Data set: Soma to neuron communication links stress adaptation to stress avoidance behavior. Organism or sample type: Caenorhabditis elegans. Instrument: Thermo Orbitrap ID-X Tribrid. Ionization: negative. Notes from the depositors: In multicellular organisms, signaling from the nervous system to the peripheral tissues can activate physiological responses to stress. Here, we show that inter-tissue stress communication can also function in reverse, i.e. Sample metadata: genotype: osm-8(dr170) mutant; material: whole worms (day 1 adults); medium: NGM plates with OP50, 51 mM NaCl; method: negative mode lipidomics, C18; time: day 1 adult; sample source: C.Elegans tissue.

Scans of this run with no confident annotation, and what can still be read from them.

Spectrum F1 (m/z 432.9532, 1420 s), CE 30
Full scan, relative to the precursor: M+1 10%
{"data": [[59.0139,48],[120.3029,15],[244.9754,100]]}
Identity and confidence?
Reads as inorganic or metal-containing ion. A better scan would help confirm this.

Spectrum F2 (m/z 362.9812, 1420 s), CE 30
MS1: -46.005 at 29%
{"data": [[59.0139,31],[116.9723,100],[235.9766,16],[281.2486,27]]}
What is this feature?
Likely salt cluster ion: C8H12O8ClNa4-.

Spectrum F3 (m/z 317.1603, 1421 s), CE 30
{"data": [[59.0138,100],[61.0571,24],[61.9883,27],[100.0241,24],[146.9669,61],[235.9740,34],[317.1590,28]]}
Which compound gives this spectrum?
Ion formula probably C15H25O7-. A better scan would help confirm this. Much of the strong signal is not assigned to this ion. The spectrum may be mixed.

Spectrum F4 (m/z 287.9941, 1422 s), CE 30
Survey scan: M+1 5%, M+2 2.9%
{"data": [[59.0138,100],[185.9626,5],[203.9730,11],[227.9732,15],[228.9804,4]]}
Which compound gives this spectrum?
Losses from the precursor: C2H4O2 to 227.9732. Formula candidates: C8H8N3O5P2-, score 0.62; C6H11NO8PS-, score 0.12. Top candidate: [M-H]- of C8H9N3O5P2. Under C8H8N3O5P2-: assigned ions: 227.9732 C6H4N3O3P2-, 203.9730 C4H4N3O3P2-, 59.0138 C2H3O2-.

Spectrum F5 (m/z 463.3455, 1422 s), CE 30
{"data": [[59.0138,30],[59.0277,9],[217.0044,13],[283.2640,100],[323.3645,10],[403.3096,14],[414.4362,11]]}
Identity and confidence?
Formula candidates: C25H51O5S-, score 0.23. The spectrum may be mixed.

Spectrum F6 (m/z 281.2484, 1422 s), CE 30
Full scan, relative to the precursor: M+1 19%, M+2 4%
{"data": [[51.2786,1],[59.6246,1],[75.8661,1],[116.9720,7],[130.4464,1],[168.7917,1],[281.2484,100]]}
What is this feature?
Ion formula probably C18H33O2-. A better scan would help confirm this.

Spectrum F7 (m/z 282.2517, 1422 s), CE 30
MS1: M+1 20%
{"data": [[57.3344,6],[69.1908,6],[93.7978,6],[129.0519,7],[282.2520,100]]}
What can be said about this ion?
Ion formula probably C18H33O2-. What was isolated is the M+1 isotope of that ion.

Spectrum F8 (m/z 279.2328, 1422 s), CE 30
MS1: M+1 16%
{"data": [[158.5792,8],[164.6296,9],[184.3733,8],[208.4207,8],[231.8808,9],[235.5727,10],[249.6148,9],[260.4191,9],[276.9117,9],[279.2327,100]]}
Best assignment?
Composition C18H31O2-; not identified further. A better scan would help confirm this.

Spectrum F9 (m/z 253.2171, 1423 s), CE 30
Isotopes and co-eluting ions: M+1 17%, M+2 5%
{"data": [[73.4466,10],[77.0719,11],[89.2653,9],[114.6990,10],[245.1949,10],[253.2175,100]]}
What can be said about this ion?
Ion formula probably C16H29O2-. A better scan would help confirm this.

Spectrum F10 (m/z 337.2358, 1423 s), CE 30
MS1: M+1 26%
{"data": [[66.3648,11],[66.3851,10],[77.5788,10],[80.6202,11],[91.4102,10],[163.5704,11],[239.6597,10],[248.3781,11],[255.2326,100,"C16H31O2-"],[326.7613,11]]}
Which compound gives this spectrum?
Ion formula probably C18H34NaO4-. Another ion of the same compound would help confirm this.

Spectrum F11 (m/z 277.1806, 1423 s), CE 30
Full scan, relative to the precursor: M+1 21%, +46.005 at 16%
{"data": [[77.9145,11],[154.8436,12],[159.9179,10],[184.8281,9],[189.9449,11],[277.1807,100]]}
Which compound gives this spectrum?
Ion formula probably C17H25O3-. A better scan would help confirm this.

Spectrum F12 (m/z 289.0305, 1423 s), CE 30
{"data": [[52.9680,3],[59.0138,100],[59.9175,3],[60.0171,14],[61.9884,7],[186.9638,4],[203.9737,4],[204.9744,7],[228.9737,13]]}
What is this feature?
Formula candidates: C9H9N2O9-, score 0.43. The spectrum may be mixed.

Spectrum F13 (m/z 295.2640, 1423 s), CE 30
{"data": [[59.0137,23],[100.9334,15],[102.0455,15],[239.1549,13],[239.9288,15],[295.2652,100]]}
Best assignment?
Composition C19H35O2-; not identified further. A better scan would help confirm this. The spectrum may be mixed.

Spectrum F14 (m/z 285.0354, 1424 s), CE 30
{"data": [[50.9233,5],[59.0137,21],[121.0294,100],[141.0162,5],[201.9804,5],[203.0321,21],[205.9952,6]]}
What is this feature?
Formula candidates: C10H9N2O8-, score 0.15. The spectrum may be mixed.

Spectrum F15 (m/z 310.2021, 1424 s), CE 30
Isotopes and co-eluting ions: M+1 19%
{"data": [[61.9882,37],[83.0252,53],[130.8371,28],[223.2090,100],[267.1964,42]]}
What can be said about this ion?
Composition C17H28NO4-; not identified further. A better scan would help confirm this. Much of the strong signal is not assigned to this ion.
